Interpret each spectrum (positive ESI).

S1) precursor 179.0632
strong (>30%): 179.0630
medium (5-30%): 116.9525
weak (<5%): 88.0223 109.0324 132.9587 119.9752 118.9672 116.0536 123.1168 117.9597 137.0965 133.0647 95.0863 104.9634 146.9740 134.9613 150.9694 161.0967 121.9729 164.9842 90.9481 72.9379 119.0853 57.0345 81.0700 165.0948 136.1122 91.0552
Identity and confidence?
No formula scored well. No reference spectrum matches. Retention 920 s. Collision energy 30.

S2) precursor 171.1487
strong (>30%): 171.1495 [C9H19N2O+ precursor] 89.0717 [C3H9N2O+]
medium (5-30%): 72.0452 [C3H6NO+]
weak (<5%): 83.0861 [C6H11+] 157.0179 111.9691 139.9636 70.9426 158.0172 93.0579 92.0496 111.0809 69.0707 55.0552 125.0966 95.0863 135.1176 88.9530 107.0859 129.9792 153.1281 90.0751 71.0499 112.9668 95.9745 73.0408
What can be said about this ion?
Tentatively 3-Cyclohexyl-1,1-dimethylurea, CN(C)C(=O)NC1CCCCC1 (C9H18N2O, [M+H]+). Estimated probability 0.64. Retention 926 s. Collision energy 30.
Possible structures for C9H18N2O [M+H]+ (probability): 3-Cyclohexyl-1,1-dimethylurea, CN(C)C(=O)NC1CCCCC1 (0.64) | not listed (0.36)

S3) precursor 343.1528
strong (>30%): 163.0754 [C10H11O2+] 105.0339 [C7H5O+]
medium (5-30%): 240.2332 329.1785 57.0710 [C4H9+]
weak (<5%): 164.0793 309.1484 71.0865 111.0445 85.1018 117.0738 311.1692 101.0603 106.0374 75.0265 95.0863 327.0812 91.0577 109.0323 97.1017 83.0862 307.1377 123.1167 89.0605 129.0552 133.0866 93.0376 81.0707
Which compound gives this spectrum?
Tentatively Di(propylene glycol) dibenzoate, CC(COCC(C)OC(=O)c1ccccc1)OC(=O)c1ccccc1 (C20H22O5, [M+H]+). Likely class: Benzene and substituted derivatives. Estimated probability 0.59. Retention 920 s. Collision energy 30.
Possible structures for C20H22O5 [M+H]+ (probability): Di(propylene glycol) dibenzoate, CC(COCC(C)OC(=O)c1ccccc1)OC(=O)c1ccccc1 (0.59) | 2-(2-benzoyloxypropoxy)propyl benzoate, CC(COC(=O)c1ccccc1)OCC(C)OC(=O)c1ccccc1 (0.11) | 3-(3-benzoyloxypropoxy)propyl benzoate, O=C(OCCCOCCCOC(=O)c1ccccc1)c1ccccc1 (0.10) | 2-(1-benzoyloxypropan-2-yloxy)propyl benzoate, CC(COC(=O)c1ccccc1)OC(C)COC(=O)c1ccccc1 (0.09) | not listed (0.11)

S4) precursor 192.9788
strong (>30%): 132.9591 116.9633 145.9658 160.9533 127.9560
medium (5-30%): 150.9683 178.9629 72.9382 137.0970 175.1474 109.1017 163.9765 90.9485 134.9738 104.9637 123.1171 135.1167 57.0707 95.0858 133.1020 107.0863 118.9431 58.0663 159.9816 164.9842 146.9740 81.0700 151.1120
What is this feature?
Likely inorganic or metal-containing ion. Estimated probability 0.80. Retention 919 s. Collision energy 30.

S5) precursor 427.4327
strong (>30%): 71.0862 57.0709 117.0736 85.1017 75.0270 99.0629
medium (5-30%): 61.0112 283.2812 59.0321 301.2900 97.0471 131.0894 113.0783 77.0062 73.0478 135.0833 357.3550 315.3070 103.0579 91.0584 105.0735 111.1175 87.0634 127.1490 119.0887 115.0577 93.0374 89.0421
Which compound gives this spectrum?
Small ions: 127.1490 C9H19+, 111.1175 C8H15+, 85.1017 C6H13+, 71.0862 C5H11+. No formula scored well. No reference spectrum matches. Retention 917 s. Collision energy 30.

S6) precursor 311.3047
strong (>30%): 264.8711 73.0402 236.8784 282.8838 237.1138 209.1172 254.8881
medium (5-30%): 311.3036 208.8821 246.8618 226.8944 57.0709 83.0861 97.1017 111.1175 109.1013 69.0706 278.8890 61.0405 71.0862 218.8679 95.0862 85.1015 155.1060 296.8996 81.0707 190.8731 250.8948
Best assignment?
Ion formula probably C19H39N2O+. The call may need more than this one scan. Some main peaks are unassigned, so the spectrum may be mixed. The spectrum may be mixed. Retention 925 s. Collision energy 30.

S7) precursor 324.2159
strong (>30%): 57.0709 [C4H9+] 71.0863 [C5H11+] 219.1747 [C15H23O+] 85.1019 [C6H13+]
medium (5-30%): 73.0402 61.0113 149.0233 [C8H5O3+] 75.0272 117.0739 93.0375 220.1781 91.0577 69.0706 [C5H9+] 83.0862 [C6H11+] 95.0169 97.0473 77.0064 105.0737 59.0322 79.0217 103.0580 109.1014 [C8H13+] 200.1738 72.0272 223.0762 121.1011 [C9H13+] 123.0804 [C8H11O+] 111.1177 [C8H15+]
What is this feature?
Ion formula probably C18H30NO4+. Estimated probability 0.63. Retention 933 s. Collision energy 30.

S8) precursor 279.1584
strong (>30%): 149.0232 [C8H5O3+]
medium (5-30%): 219.1748 57.0709 [C4H9+]
weak (<5%): 150.0271 167.0348 163.1108 220.1787 73.0402
Best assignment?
[M+H]+ of C16H22O4; a weak lead is Dibutyl phthalate, CCCCOC(=O)c1ccccc1C(=O)OCCCC or something close to it. Likely class: Benzene and substituted derivatives. Estimated probability 0.54. Retention 933 s. Collision energy 30.
Possible structures for C16H22O4 [M+H]+ (probability): Dibutyl phthalate, CCCCOC(=O)c1ccccc1C(=O)OCCCC (0.54) | Diisobutyl phthalate, CC(C)COC(=O)c1ccccc1C(=O)OCC(C)C (0.11) | not listed (0.35)

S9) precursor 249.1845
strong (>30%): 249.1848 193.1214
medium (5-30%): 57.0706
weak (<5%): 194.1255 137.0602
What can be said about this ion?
The ion is C16H25O2+. This scan alone may not settle the call. Retention 918 s. Collision energy 30.

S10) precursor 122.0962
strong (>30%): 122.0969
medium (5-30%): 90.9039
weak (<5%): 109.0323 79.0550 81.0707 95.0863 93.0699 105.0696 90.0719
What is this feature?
The ion is C8H12N+. Retention 918 s. Collision energy 30.

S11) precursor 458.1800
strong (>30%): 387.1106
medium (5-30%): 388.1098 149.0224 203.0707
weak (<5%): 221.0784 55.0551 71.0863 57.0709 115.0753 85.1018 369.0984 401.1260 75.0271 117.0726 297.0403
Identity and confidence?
Likely formula C24H24O8 ([M+NH4]+, ion C24H28NO8+). Retention 922 s. Collision energy 30.

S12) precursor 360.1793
strong (>30%): 163.0753 [C10H11O2+]
medium (5-30%): 105.0338 [C7H5O+]
weak (<5%): 109.0322 164.0795 57.0709 119.0866 279.2331 111.0444 71.0863 237.0793 95.0863 93.0367 125.0264 101.0603 311.1016 85.1018 83.0862 97.1017 69.0707 133.0676 135.1176 147.0840 81.0707 240.2687 121.1024 137.1330 189.1121 235.0361
Best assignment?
Tentatively Di(propylene glycol) dibenzoate, CC(COCC(C)OC(=O)c1ccccc1)OC(=O)c1ccccc1 (C20H22O5, [M+NH4]+). Likely class: Benzene and substituted derivatives. Estimated probability 0.60. Retention 920 s. Collision energy 30.
Possible structures for C20H22O5 [M+NH4]+ (probability): Di(propylene glycol) dibenzoate, CC(COCC(C)OC(=O)c1ccccc1)OC(=O)c1ccccc1 (0.60) | 2-(2-benzoyloxypropoxy)propyl benzoate, CC(COC(=O)c1ccccc1)OCC(C)OC(=O)c1ccccc1 (0.14) | 2-(1-benzoyloxypropan-2-yloxy)propyl benzoate, CC(COC(=O)c1ccccc1)OC(C)COC(=O)c1ccccc1 (0.06) | 3-(3-benzoyloxypropoxy)propyl benzoate, O=C(OCCCOCCCOC(=O)c1ccccc1)c1ccccc1 (0.04) | not listed (0.16)

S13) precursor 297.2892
strong (>30%): 73.0403 [C2H5N2O+] 281.0515 297.2885 [C18H37N2O+ precursor] 283.0285
medium (5-30%): 149.0597 61.0406 83.0862 [C6H11+] 69.0708 [C5H9+] 107.0490 [C7H7O+] 57.0707 [C4H9+] 97.1018 [C7H13+] 282.0511 95.0862 [C7H11+] 71.0864 [C5H11+] 121.1011 [C9H13+] 109.1013 [C8H13+] 284.0300 81.0706 [C6H9+] 167.0701 225.0423 279.2327 123.1166 [C9H15+] 111.1177 [C8H15+] 85.1018 [C6H13+] 135.1176 [C10H15+] 249.1475 91.0576 254.2833
What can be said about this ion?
Ion formula probably C18H37N2O+. Estimated probability 0.56. Retention 923 s. Collision energy 30.
Possible structures for C18H36N2O [M+H]+ (probability): [(Z)-heptadec-8-enyl]urea, CCCCCCCCC=CCCCCCCCNC(N)=O (0.42) | not listed (0.58)

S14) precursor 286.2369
strong (>30%): 251.2002 155.1425 223.2055 [C15H27O+] 269.2116 [C16H29O3+] 205.1952 [C15H25+]
medium (5-30%): 81.0707 [C6H9+] 95.0862 [C7H11+] 57.0709 [C4H9+] 69.0707 [C5H9+] 71.0863 [C5H11+] 69.9017 121.1008 [C9H13+] 123.1166 [C9H15+] 97.1018 [C7H13+] 135.1176 [C10H15+] 83.0862 [C6H11+] 79.0548 [C6H7+] 109.1017 [C8H13+] 85.1018 [C6H13+] 111.1177 [C8H15+] 67.0552 [C5H7+] 137.1330 [C10H17+] 215.1804 [C16H23+] 252.2040 153.0904 133.1011 [C10H13+] 93.0708 [C7H9+] 107.0859 [C8H11+]
Which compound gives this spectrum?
Likely formula C16H28O3 ([M+NH4]+, ion C16H32NO3+). Estimated probability 0.94. Retention 931 s. Collision energy 30.

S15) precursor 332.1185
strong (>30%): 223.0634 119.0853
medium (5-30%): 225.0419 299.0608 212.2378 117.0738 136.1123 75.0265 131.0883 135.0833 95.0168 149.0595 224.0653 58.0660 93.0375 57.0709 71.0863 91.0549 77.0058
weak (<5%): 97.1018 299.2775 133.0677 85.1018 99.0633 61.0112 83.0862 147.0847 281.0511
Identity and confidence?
Likely siloxane background ion. Estimated probability 0.95. Retention 917 s. Collision energy 30.

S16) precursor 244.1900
strong (>30%): 226.1794 180.1745 [C12H22N+]
medium (5-30%): 197.1908 95.0862 [C7H11+] 81.0705 [C6H9+] 163.1482 [C12H19+] 83.0861 [C6H11+] 109.1012 [C8H13+] 181.1582 97.1017 [C7H13+] 69.0707 [C5H9+] 107.0859 [C8H11+] 123.1164 [C9H15+] 57.0709 [C4H9+] 198.1875 208.1713 71.0863 [C5H11+] 67.0552 [C5H7+] 133.1011 [C10H13+] 121.1011 [C9H13+] 135.1176 [C10H15+] 85.0653 [C5H9O+] 111.0810 [C7H11O+] 55.0552 [C4H7+] 227.1833 147.1178 [C11H15+] 173.1330 [C13H17+]
weak (<5%): 212.1647 [C12H22NO2+]
Identity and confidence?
Likely formula C13H25NO3 ([M+H]+, ion C13H26NO3+). Likely class: Fatty Acyls. Estimated probability 0.94. Retention 931 s. Collision energy 30.
Possible structures for C13H25NO3 [M+H]+ (probability): 13-amino-13-oxotridecanoic acid, NC(=O)CCCCCCCCCCCC(=O)O (in silico) (0.21) | not listed (0.79)

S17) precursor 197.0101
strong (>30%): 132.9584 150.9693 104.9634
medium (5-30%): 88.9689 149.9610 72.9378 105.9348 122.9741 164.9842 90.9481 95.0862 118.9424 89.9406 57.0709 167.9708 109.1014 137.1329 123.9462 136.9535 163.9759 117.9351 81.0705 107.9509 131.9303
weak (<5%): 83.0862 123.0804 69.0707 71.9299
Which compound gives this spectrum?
Likely inorganic or metal-containing ion. Estimated probability 0.80. Retention 935 s. Collision energy 30.

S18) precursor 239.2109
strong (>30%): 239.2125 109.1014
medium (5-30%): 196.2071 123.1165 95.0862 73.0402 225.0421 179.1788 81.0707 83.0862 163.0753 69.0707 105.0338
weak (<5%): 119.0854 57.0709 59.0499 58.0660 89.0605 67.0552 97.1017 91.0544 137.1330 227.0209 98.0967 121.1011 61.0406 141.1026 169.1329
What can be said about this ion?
Neutral losses: HNCO to 196.2071. Small ions: 141.1026 C7H13N2O+, 137.1330 C10H17+, 121.1011 C9H13+, 109.1014 C8H13+, 98.0967 C6H12N+, 97.1017 C7H13+, 95.0862 C7H11+, 83.0862 C6H11+, 81.0707 C6H9+, 73.0402 C2H5N2O+, 59.0499 C3H7O+. No formula scored well. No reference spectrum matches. Retention 921 s. Collision energy 30.

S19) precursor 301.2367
strong (>30%): 272.8565 191.1786 254.8458 95.0863 [C7H11+] 209.1886 109.1014 [C8H13+] 57.0710 [C4H9+] 71.0863 [C5H11+] 121.1012 [C9H13+] 81.0708 [C6H9+] 135.1173 [C10H15+] 69.9823 97.0654 [C6H9O+] 83.0862 [C6H11+] 69.0707 [C5H9+] 107.0859 [C8H11+]
medium (5-30%): 123.1167 [C9H15+] 111.1166 [C8H15+] 201.1632 67.0552 [C5H7+] 133.1026 [C10H13+] 125.0967 [C8H13O+] 287.2203 85.1018 [C6H13+] 149.1320 [C11H17+] 244.8620 286.8698 211.2241
Best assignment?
Likely formula C17H32O4 ([M+H]+, ion C17H33O4+). Likely class: Fatty Acyls. Estimated probability 0.94. Retention 929 s. Collision energy 30.
Possible structures for C17H32O4 [M+H]+ (probability): Dimethyl Pentadecanedioate, COC(=O)CCCCCCCCCCCCCC(=O)OC (0.14) | not listed (0.86)

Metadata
Species: Homo sapiens
Instrument: Agilent 6545 QTOF
Preparation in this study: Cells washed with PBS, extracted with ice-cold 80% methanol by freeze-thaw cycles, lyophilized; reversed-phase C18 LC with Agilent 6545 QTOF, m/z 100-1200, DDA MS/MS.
Material: breast cancer cells
Genotype: KDM2B knockdown (shKDM2B)
Extract: 80% methanol
Strain: MDA-MB-231
Sample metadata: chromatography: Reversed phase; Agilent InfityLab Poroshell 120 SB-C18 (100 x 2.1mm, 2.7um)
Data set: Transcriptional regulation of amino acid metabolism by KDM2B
